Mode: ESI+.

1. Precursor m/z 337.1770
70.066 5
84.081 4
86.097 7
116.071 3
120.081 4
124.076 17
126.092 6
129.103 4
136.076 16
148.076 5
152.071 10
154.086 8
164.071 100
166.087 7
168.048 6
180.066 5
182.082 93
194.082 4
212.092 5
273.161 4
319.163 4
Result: Ion C17H25N2O5+, likely [M+H]+ of C17H24N2O5; structure open. A better scan would help confirm this. Confidence 0.75. Retention 2.9 min.
Peak assignments: m/z 70.066 C4H8N+; m/z 84.081 C5H10N+; m/z 86.097 C5H12N+; m/z 120.081 C8H10N+; m/z 124.076 C7H10NO+; m/z 126.092 C7H12NO+; m/z 136.076 C8H10NO+; m/z 148.076 C9H10NO+; m/z 152.071 C8H10NO2+; m/z 154.086 C8H12NO2+; m/z 164.071 C9H10NO2+; m/z 166.087 C9H12NO2+; m/z 180.066 C9H10NO3+; m/z 182.082 C9H12NO3+; m/z 212.092 C10H14NO4+; m/z 273.161 C16H21N2O2+ loss of CH2O2 + H2O

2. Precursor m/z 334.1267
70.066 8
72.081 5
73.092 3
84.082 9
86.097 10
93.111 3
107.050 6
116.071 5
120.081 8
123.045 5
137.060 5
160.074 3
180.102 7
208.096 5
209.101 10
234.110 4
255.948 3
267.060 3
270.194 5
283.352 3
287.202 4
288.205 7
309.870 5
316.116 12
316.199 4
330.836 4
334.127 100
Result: Best ion formula, uncertain: C15H21NNaO6+. Confidence 0.54. Retention 2.9 min.
Peak assignments: m/z 70.066 C4H8N+; m/z 72.081 C4H10N+; m/z 84.082 C5H10N+; m/z 86.097 C5H12N+; m/z 107.050 C7H7O+; m/z 116.071 C5H10NO2+; m/z 120.081 C8H10N+; m/z 123.045 C7H7O2+; m/z 137.060 C8H9O2+; m/z 160.074 C8H11NNaO+; m/z 180.102 C10H14NO2+; m/z 234.110 C11H17NNaO3+; m/z 316.116 C15H19NNaO5+ loss of H2O; m/z 334.127 C15H21NNaO6+ precursor

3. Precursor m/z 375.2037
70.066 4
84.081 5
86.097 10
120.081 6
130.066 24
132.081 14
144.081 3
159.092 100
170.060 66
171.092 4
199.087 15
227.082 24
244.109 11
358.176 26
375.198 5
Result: Tentatively CC(C)CC(NC(=O)CNC(=O)C(N)Cc1c[nH]c2ccccc12)C(=O)O or a related isomer (C19H26N4O4, [M+H]+). Confidence 0.51. Retention 2.9 min.
Peak assignments: m/z 70.066 C4H8N+; m/z 84.081 C5H10N+; m/z 86.097 C5H12N+; m/z 120.081 C8H10N+; m/z 130.066 C9H8N+; m/z 132.081 C9H10N+; m/z 159.092 C10H11N2+; m/z 170.060 C11H8NO+; m/z 171.092 C11H11N2+; m/z 199.087 C12H11N2O+; m/z 227.082 C13H11N2O2+; m/z 244.109 C13H14N3O2+; m/z 358.176 C19H24N3O4+ loss of NH3

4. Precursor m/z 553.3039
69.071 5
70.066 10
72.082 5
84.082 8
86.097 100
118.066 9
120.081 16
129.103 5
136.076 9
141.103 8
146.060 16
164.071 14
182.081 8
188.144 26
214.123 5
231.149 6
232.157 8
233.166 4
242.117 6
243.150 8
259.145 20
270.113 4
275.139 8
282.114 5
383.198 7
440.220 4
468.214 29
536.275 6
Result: Ion C30H41N4O6+, likely [M+H]+ of C30H40N4O6; structure open. Confidence 0.88. Retention 2.9 min.
Peak assignments: m/z 69.071 C5H9+; m/z 70.066 C4H8N+; m/z 72.082 C4H10N+; m/z 84.082 C5H10N+; m/z 86.097 C5H12N+; m/z 118.066 C8H8N+; m/z 120.081 C8H10N+; m/z 129.103 C6H13N2O+; m/z 136.076 C8H10NO+; m/z 141.103 C7H13N2O+; m/z 146.060 C9H8NO+; m/z 164.071 C9H10NO2+; m/z 182.081 C9H12NO3+; m/z 188.144 C13H18N+; m/z 214.123 C14H16NO+; m/z 231.149 C14H19N2O+; m/z 233.166 C14H21N2O+; m/z 243.150 C15H19N2O+; m/z 259.145 C15H19N2O2+; m/z 270.113 C16H16NO3+; m/z 275.139 C15H19N2O3+; m/z 282.114 C17H16NO3+; m/z 383.198 C22H27N2O4+; m/z 440.220 C24H30N3O5+; m/z 468.214 C25H30N3O6+ loss of C5H11N

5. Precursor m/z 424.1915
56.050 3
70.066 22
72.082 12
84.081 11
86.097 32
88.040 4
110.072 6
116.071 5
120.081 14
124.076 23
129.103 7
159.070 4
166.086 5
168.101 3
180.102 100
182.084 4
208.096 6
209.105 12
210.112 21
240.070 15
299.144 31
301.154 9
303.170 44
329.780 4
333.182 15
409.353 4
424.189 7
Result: Low-mass fragments fit 129.103 C6H13N2O+, 124.076 C7H10NO+, 120.081 C8H10N+, 116.071 C5H10NO2+, 110.072 C5H8N3+, 86.097 C5H12N+, 84.081 C5H10N+, 72.082 C4H10N+. Formula: undetermined. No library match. Retention 2.9 min.

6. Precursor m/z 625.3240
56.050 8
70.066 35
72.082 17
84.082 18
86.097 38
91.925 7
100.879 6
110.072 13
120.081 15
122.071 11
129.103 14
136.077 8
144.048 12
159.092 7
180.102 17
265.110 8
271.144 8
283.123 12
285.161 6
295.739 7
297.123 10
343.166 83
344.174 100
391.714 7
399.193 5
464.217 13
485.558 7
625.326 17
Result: Best ion formula, uncertain: C33H45N4O8+. This spectrum alone may not be enough to confirm it. Confidence 0.57. Retention 2.9 min.
Peak assignments: m/z 56.050 C3H6N+; m/z 70.066 C4H8N+; m/z 72.082 C4H10N+; m/z 84.082 C5H10N+; m/z 86.097 C5H12N+; m/z 110.072 C5H8N3+; m/z 120.081 C8H10N+; m/z 122.071 C6H8N3+; m/z 129.103 C6H13N2O+; m/z 136.077 C8H10NO+; m/z 159.092 C10H11N2+; m/z 180.102 C10H14NO2+; m/z 271.144 C16H19N2O2+; m/z 283.123 C20H15N2+; m/z 285.161 C17H21N2O2+; m/z 343.166 C19H23N2O4+; m/z 344.174 C19H24N2O4+•; m/z 399.193 C22H27N2O5+; m/z 464.217 C23H32N2O8+•; m/z 625.326 C33H45N4O8+ precursor

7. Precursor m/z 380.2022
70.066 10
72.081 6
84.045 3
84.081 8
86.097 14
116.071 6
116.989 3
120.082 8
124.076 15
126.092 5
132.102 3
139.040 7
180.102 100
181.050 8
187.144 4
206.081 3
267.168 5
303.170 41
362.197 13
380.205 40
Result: Low-mass fragments fit 139.040 C7H7O3+, 124.076 C7H10NO+, 120.082 C8H10N+, 116.071 C5H10NO2+, 86.097 C5H12N+, 84.081 C5H10N+, 72.081 C4H10N+, 70.066 C4H8N+. Formula: undetermined. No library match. Retention 3.0 min.

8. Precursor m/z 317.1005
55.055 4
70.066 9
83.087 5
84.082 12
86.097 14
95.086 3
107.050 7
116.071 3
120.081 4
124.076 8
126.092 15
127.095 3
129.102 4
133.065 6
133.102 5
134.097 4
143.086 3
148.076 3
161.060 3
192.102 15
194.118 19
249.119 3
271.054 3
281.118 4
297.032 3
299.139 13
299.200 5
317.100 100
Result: Low-mass fragments fit 143.086 C11H11+, 134.097 C9H12N+, 133.102 C10H13+, 129.102 C6H13N2O+, 126.092 C7H12NO+, 124.076 C7H10NO+, 120.081 C8H10N+, 116.071 C5H10NO2+, 107.050 C7H7O+, 95.086 C7H11+, 86.097 C5H12N+, 84.082 C5H10N+, 70.066 C4H8N+. Formula: undetermined. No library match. Retention 3.0 min.

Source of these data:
Sample origin: Homo sapiens
Instrument: Q Exactive
Study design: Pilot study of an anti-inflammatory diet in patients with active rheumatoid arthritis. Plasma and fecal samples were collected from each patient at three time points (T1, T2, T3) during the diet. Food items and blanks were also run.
Time: visit T2
Clinical group: rheumatoid arthritis
Extract: methanol-water (1:1)
Treatment: anti-inflammatory diet
Material: feces
Method: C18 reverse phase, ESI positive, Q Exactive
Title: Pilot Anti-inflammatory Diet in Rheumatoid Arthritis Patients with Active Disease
